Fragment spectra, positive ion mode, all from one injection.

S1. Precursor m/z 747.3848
5-25%: 185.163 274.099 [C5H16N5O8+] 391.181 448.210 [C22H30N3O7+] 744.399 373.174 649.329 536.236 213.162 147.111 648.285 [C25H42N7O13+]. 25-100%: 747.384 [C31H55N8O13+ precursor] 262.135 535.240 [C24H39O13+].
Call: Tentative composition C31H55N8O13+. This scan alone may not settle the call. Estimated probability 0.69. RT = 0.5 min.
Candidates for C31H54N8O13 [M+H]+, with the chance of each: CC(C)CC(NC(=O)C(N)C(C)C)C(=O)NC(CO)C(=O)NCC(=O)NC(CCC(=O)O)C(=O)NC(CC(=O)O)C(=O)NC(CCCCN)C(=O)O, p=25%; CCC(C)C(NC(=O)C(N)C(C)C)C(=O)NC(CO)C(=O)NCC(=O)NC(CCC(=O)O)C(=O)NC(CC(=O)O)C(=O)NC(CCCCN)C(=O)O (in silico), p=5%; CC(C)CC(NC(=O)C(N)C(C)C)C(=O)NC(CO)C(=O)NC(C)C(=O)NC(CC(=O)O)C(=O)NC(CC(=O)O)C(=O)NC(CCCCN)C(=O)O, p=3%; something else, p=67%

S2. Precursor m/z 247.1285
5-25%: 143.121. 25-100%: 120.081 [C8H10N+] 184.097 [C9H14NO3+] 110.072 141.101 [C7H13N2O+] 103.054 [C8H7+] 110.022 129.101 [C6H13N2O+] 187.106 [C8H15N2O3+] 166.089 183.112 [C9H15N2O2+] 130.055 175.125 124.041.
Call: Tentative composition C10H19N2O5+. This scan alone may not settle the call. Estimated probability 0.67. RT = 0.5 min.
Candidates for C10H18N2O5 [M+H]+, with the chance of each: gamma-glutamylvaline, CC(C)C(NC(=O)CCC(N)C(=O)O)C(=O)O, p=25%; 2-amino-5-[[(1S)-1-carboxybutyl]amino]-5-oxopentanoic acid, CCCC(NC(=O)CCC(N)C(=O)O)C(=O)O, p=4%; something else, p=71%

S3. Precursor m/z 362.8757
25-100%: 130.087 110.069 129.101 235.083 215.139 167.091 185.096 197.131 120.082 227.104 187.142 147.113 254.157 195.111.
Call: Low-mass fragments fit 130.087 C6H12NO2+. RT = 0.6 min

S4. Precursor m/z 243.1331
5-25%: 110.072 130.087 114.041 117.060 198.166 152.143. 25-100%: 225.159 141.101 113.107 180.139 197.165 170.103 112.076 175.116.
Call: Tentative composition C11H19N2O4+. This scan alone may not settle the call. RT = 0.6 min

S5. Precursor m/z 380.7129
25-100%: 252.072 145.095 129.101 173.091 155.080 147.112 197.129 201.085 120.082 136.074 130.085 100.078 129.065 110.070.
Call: Low-mass fragments fit 147.112 C6H15N2O2+. RT = 0.6 min

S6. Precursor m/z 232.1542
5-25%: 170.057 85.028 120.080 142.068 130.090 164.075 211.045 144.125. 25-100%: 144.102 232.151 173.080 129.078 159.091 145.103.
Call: Precursor loses C3H9N to 173.080. Low-mass fragments fit 159.091 C10H11N2+, 85.028 C4H5O2+. Commonly read as 159.091 (tryptophan immonium), though other structures fit. Candidate ion formulas, none certain: C11H22NO4+ (34% of fragment height). RT = 0.7 min

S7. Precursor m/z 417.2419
5-25%: 271.175 [C12H23N4O3+] 225.127 173.127 [C8H17N2O2+] 156.114 399.237 [C17H31N6O5+] 215.137 158.091 [C6H12N3O2+] 197.128 [C10H17N2O2+] 116.071 [C5H10NO2+] 187.106 400.231 115.085. 25-100%: 417.245 [C17H33N6O6+ precursor] 175.119 [C6H15N4O2+].
Call: C17H33N6O6+; most likely C17H32N6O6 as [M+H]+. No structure assigned. Class: Polypeptides. This scan alone may not settle the call. Estimated probability 0.92. RT = 0.7 min

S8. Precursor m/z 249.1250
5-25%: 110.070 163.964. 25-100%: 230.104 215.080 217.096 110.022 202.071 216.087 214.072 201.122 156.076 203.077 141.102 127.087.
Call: Tentative composition C13H17N2O3+. This spectrum alone may not be enough to confirm it. RT = 0.7 min

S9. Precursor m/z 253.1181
0-5%: 144.084. 5-25%: 121.084 103.054 [C8H7+] 175.121 167.115 110.071 131.050 [C9H7O+] 147.110 129.101 [C6H13N2O+] 148.069 183.147. 25-100%: 120.080 [C8H10N+] 166.086 [C9H12NO2+] 148.111 [C10H14N+].
Call: [M+H]+ of C12H16N2O4; a weak lead is Ser-phe, NC(CO)C(=O)NC(Cc1ccccc1)C(=O)O or something close to it. Class: Carboxylic acids and derivatives. Estimated probability 0.62. RT = 0.8 min.
Candidates for C12H16N2O4 [M+H]+, with the chance of each: Ser-phe, NC(CO)C(=O)NC(Cc1ccccc1)C(=O)O, p=37%; H-Phe-Ser-OH, NC(Cc1ccccc1)C(=O)NC(CO)C(=O)O, p=3%; something else, p=60%

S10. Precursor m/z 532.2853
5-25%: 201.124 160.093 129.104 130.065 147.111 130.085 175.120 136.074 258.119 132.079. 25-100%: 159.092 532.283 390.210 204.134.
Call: Low-mass fragments fit 147.111 C6H15N2O2+, 130.065 C9H8N+. RT = 0.8 min

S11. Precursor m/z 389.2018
5-25%: 226.119 [C10H16N3O3+] 217.133 [C13H17N2O+] 141.104 244.167 130.050 [C5H8NO3+]. 25-100%: 159.076 [C6H11N2O3+] 110.071 [C5H8N3+] 187.070 129.102 [C6H13N2O+] 120.082 141.064 130.089 203.140 [C9H19N2O3+] 223.155.
Call: C16H29N4O7+; most likely C16H28N4O7 as [M+H]+. No structure assigned. This scan alone may not settle the call. Estimated probability 0.81. RT = 0.9 min.
Candidates for C16H28N4O7 [M+H]+, with the chance of each: Glu-Gln-Leu, CC(C)CC(NC(=O)C(CCC(N)=O)NC(=O)C(N)CCC(=O)O)C(=O)O, p=15%; Gln-Glu-Ile, CCC(C)C(NC(=O)C(CCC(=O)O)NC(=O)C(N)CCC(N)=O)C(=O)O, p=5%; Gln-Glu-Leu, CC(C)CC(NC(=O)C(CCC(=O)O)NC(=O)C(N)CCC(N)=O)C(=O)O, p=4%; Glu-Gln-Ile, CCC(C)C(NC(=O)C(CCC(N)=O)NC(=O)C(N)CCC(=O)O)C(=O)O, p=3%; something else, p=73%

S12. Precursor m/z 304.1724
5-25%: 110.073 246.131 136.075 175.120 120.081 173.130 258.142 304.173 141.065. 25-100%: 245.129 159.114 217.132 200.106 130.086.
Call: Low-mass fragments fit 120.081 C8H10N+. Commonly read as 120.081 (phenylalanine immonium), though other structures fit. RT = 0.9 min

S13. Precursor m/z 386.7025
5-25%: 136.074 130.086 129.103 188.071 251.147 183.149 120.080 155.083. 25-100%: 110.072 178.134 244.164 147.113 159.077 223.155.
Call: Low-mass fragments fit 120.080 C8H10N+. RT = 0.9 min

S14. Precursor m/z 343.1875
5-25%: 285.142 170.060 [C11H8NO+] 132.080 [C9H10N+] 326.160 [C17H20N5O2+] 136.075 [C8H10NO+] 175.120 [C6H15N4O2+] 131.069 239.119 159.093. 25-100%: 284.138 130.065 [C9H8N+] 155.081 [C7H11N2O2+] 343.188 [C17H23N6O2+ precursor] 153.065 [C7H9N2O2+].
Call: [M+H]+ of C17H22N6O2; a weak lead is NC(N)=NCCCC1NC(=O)C(Cc2c[nH]c3ccccc23)NC1=O or something close to it. Class: Indoles and derivatives. Estimated probability 0.52. RT = 1.0 min.
Candidates for C17H22N6O2 [M+H]+, with the chance of each: NC(N)=NCCCC1NC(=O)C(Cc2c[nH]c3ccccc23)NC1=O, p=52%; something else, p=48%

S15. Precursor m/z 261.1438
25-100%: 198.112 [C10H16NO3+] 130.050 [C5H8NO3+] 110.073 120.082 [C8H10N+] 130.087 [C6H12NO2+] 129.102 [C6H13N2O+] 244.119 [C11H18NO5+] 170.060 136.077 132.102 [C6H14NO2+] 116.073 158.093 132.083 170.115.
Call: Tentative composition C11H21N2O5+. This scan alone may not settle the call. Estimated probability 0.80. RT = 1.0 min

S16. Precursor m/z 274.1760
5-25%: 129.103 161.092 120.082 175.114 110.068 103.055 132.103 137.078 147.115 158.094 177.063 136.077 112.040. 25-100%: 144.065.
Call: Low-mass fragments fit 144.065 C6H10NO3+, 129.103 C6H13N2O+, 112.040 C5H6NO2+. Candidate ion formulas, none certain: C12H24N3O4+ (46% of fragment height). RT = 1.0 min

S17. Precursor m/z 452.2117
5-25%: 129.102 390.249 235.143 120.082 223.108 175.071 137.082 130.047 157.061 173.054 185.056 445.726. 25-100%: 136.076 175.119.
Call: Low-mass fragments fit 173.054 C6H9N2O4+, 136.076 C8H10NO+, 120.082 C8H10N+. Commonly read as 136.076 (tyrosine immonium), though other structures fit. RT = 1.0 min

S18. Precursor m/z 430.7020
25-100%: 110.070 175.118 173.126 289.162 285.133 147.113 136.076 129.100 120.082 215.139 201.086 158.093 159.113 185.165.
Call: Low-mass fragments fit 120.082 C8H10N+. Commonly read as 120.082 (phenylalanine immonium), though other structures fit. RT = 1.0 min

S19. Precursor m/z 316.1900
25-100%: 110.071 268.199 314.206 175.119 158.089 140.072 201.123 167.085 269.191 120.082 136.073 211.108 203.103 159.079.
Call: Tentative composition C19H26NO3+. Some main peaks are unassigned, so the spectrum may be mixed. RT = 1.1 min

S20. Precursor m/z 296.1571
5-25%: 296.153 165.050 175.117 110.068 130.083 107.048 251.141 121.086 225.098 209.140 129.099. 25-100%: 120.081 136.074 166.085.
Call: No annotation. RT = 1.2 min

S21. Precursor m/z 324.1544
5-25%: 253.118 [C12H17N2O4+] 175.115 121.084 131.081 [C5H11N2O2+] 254.120 172.072 [C6H10N3O3+] 189.098 159.077 [C6H11N2O3+] 130.086 [C6H12NO2+] 110.070 [C5H8N3+] 147.113 [C6H15N2O2+] 129.103 [C6H13N2O+]. 25-100%: 120.081 [C8H10N+] 166.086 [C9H12NO2+].
Call: [M+H]+ of C15H21N3O5; probably Ala-Ser-Phe, CC(N)C(=O)NC(CO)C(=O)NC(Cc1ccccc1)C(=O)O or a near isomer. Estimated probability 0.73. RT = 1.2 min.
Candidates for C15H21N3O5 [M+H]+, with the chance of each: Ala-Ser-Phe, CC(N)C(=O)NC(CO)C(=O)NC(Cc1ccccc1)C(=O)O, p=73%; something else, p=27%

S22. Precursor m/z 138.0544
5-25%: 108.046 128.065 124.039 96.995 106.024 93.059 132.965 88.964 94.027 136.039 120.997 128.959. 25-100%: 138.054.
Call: Tentative composition C7H8NO2+. RT = 1.2 min

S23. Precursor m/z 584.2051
5-25%: 254.061 509.170 [C19H33N4O8S2+] 437.153 130.048 566.193 [C21H36N5O9S2+] 327.095 326.103 181.046. 25-100%: 325.099 147.057 231.043 454.137 [C18H24N5O7S+] 149.072 177.034.
Call: Tentative composition C21H38N5O10S2+. Estimated probability 0.52. RT = 1.2 min

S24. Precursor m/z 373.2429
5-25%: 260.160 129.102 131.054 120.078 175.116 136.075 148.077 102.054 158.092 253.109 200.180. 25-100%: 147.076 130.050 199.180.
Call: Low-mass fragments fit 130.050 C5H8NO3+. RT = 1.3 min

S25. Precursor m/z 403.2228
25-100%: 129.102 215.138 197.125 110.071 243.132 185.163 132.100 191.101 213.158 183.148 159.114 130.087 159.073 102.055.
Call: Low-mass fragments fit 102.055 C4H8NO2+. RT = 1.3 min

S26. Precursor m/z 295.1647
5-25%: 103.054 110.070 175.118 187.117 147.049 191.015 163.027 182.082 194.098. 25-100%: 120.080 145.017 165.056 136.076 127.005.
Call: Tentative composition C15H23N2O4+. RT = 1.3 min

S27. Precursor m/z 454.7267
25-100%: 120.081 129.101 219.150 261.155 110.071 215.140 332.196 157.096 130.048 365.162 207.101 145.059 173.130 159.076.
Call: Low-mass fragments fit 120.081 C8H10N+. Commonly read as 120.081 (phenylalanine immonium), though other structures fit. RT = 1.3 min

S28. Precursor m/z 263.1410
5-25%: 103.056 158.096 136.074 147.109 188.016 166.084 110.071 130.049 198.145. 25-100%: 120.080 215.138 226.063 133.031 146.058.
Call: Precursor loses CH4S to 215.138. Low-mass fragments fit 130.049 C5H8NO3+. RT = 1.4 min

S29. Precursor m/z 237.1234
0-5%: 138.024 166.097 159.089 213.007 112.101 122.047 143.047 172.917. 5-25%: 121.083 130.085 110.069 148.114. 25-100%: 120.081 [C8H10N+] 103.054 [C8H7+].
Call: C12H17N2O3+; most likely C12H16N2O3 as [M+H]+. No structure assigned. Class: Carboxylic acids and derivatives. Estimated probability 0.89. RT = 1.4 min

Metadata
Species: Mus musculus
Instrument: maXis
Preparation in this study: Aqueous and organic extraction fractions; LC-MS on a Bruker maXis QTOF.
Run details: extract: aqueous
Data set: Mouse dataset
Keywords: Mouse
Repository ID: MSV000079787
